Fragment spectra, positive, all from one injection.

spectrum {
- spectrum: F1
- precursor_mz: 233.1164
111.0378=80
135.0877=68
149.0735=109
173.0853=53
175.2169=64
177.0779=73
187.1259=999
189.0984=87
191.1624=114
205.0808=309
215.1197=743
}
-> The ion is C14H17O3+. A better scan would help confirm this. Much of the strong signal is not assigned to this ion. Observed at 6.3 min.

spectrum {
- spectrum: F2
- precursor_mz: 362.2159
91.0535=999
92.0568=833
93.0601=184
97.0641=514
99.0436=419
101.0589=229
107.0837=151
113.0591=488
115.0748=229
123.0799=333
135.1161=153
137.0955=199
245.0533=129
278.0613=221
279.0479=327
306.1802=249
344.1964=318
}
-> Ion formula probably C17H32NO7+. Confidence 0.73. Observed at 6.3 min.
Chance of each structure for C17H28O7 [M+NH4]+: C=C(C)C(O)(C1COC(C)(C)O1)C(OC(C)=O)C1COC(C)(C)O1, p=0.06; Monic acid A, CC(=CC(=O)O)CC1OCC(CC2OC2C(C)C(C)O)C(O)C1O, p=0.05; none of these, p=0.89

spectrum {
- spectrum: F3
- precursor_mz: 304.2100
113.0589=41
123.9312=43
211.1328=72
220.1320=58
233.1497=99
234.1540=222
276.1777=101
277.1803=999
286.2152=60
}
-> Ion formula probably C15H30NO5+. A better scan would help confirm this. Observed at 6.4 min.

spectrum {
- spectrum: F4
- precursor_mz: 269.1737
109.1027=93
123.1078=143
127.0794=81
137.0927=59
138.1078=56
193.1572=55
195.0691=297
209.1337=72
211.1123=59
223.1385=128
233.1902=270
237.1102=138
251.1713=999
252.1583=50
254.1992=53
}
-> The ion is C15H25O4+. A better scan would help confirm this. Much of the strong signal is not assigned to this ion. Observed at 6.5 min.

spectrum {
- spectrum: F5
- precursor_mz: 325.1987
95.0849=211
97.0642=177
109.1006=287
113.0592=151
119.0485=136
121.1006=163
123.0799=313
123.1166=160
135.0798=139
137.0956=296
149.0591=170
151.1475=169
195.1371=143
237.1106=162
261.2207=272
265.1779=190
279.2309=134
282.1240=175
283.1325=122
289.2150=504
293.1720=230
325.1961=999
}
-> Mass differences fit CH4O to 293.1720, C2H4O2 to 265.1779. Low-mass fragments fit 151.1475 C11H19+, 123.1166 C9H15+, 121.1006 C9H13+, 109.1006 C8H13+, 95.0849 C7H11+. No formula scored well. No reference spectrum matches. Observed at 6.6 min.

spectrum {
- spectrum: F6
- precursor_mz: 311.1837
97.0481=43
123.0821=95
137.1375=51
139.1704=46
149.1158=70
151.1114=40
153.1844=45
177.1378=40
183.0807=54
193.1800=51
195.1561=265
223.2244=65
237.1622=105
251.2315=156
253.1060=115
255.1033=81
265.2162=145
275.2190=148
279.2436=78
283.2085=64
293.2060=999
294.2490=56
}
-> Ion formula probably C17H27O5+. A better scan would help confirm this. Much of the strong signal is not assigned to this ion. Observed at 6.6 min.

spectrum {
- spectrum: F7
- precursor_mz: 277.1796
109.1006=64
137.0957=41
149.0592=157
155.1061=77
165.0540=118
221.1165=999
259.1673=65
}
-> Mass differences fit C4H8 to 221.1165. Peaks explained: 221.1165 C13H17O3+, 165.0540 C9H9O3+, 155.1061 C9H15O2+, 149.0592 C9H9O2+. Ion C17H25O3+, likely [M+H]+ of C17H24O3; structure open. Confidence 0.78. Observed at 6.6 min.

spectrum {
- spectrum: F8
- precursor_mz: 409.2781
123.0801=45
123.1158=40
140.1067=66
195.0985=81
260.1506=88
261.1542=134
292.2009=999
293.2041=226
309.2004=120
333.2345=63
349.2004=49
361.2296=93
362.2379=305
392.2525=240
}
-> Mass differences fit NH3 to 392.2525. Low-mass fragments fit 140.1067 C8H14NO+. No formula scored well. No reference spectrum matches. Observed at 6.8 min.

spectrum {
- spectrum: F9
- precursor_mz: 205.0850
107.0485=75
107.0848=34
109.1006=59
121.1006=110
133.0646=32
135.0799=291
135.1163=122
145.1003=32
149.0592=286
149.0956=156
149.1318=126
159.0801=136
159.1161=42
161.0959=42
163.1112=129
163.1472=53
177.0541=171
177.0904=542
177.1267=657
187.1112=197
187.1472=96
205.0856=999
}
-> Mass differences fit CO to 177.0904, C2H4 to 177.0541, CH2O2 to 159.0801. Main product ions: 177.0904 C11H13O2+, 177.0541 C10H9O3+, 149.0592 C9H9O2+, 135.0799 C9H11O+. Ion formula probably C12H13O3+. Confidence 0.71. Observed at 6.8 min.

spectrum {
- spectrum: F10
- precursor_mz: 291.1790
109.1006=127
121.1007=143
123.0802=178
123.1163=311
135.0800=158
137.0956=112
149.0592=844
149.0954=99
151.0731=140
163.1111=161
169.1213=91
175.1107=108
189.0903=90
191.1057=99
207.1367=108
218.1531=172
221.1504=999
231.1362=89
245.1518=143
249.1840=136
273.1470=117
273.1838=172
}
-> Low-mass fragments fit 135.0800 C9H11O+, 123.1163 C9H15+, 123.0802 C8H11O+, 121.1007 C9H13+, 109.1006 C8H13+. No formula scored well. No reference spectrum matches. Observed at 6.8 min.

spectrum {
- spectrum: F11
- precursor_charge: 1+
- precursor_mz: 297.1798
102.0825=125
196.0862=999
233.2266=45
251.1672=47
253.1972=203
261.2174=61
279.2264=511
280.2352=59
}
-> Ion formula probably C15H25N2O4+. A better scan would help confirm this. Much of the strong signal is not assigned to this ion. Observed at 6.9 min.

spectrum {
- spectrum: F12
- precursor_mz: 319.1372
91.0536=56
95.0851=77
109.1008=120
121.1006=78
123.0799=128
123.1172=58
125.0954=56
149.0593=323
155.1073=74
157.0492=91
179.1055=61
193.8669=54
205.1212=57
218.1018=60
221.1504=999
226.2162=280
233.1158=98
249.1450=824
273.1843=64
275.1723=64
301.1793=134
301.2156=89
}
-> Low-mass fragments fit 123.1172 C9H15+, 121.1006 C9H13+, 109.1008 C8H13+, 95.0851 C7H11+, 91.0536 C7H7+. No formula scored well. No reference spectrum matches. Observed at 6.9 min.

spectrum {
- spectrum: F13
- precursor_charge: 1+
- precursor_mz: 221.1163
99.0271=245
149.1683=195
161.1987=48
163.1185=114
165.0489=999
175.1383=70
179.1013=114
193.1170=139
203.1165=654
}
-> The ion is C13H17O3+. A better scan would help confirm this. Much of the strong signal is not assigned to this ion. Observed at 7.0 min.

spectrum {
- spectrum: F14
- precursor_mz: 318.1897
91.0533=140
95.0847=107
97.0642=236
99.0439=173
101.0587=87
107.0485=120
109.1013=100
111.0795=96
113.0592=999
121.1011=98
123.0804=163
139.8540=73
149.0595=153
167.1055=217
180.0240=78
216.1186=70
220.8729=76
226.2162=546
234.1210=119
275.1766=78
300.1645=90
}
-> Tentative formulas, best first: C15H28NO6+ 0.73. If C15H28NO6+: fragments: 167.1055 C10H15O2+, 113.0592 C6H9O2+, 99.0439 C5H7O2+, 97.0642 C6H9O+. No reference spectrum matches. Observed at 7.0 min.

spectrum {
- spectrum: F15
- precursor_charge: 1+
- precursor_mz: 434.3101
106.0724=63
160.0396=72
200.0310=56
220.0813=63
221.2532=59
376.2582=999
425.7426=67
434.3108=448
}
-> No formula scored well. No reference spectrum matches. Observed at 7.0 min.

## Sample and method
Species: Homo sapiens
MS platform: LTQ Orbitrap Velos
Treatment: icMERS-CoV infection
Extract: MPLEx chloroform phase (lipids)
Material: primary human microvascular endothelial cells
Time: 12 h
Method: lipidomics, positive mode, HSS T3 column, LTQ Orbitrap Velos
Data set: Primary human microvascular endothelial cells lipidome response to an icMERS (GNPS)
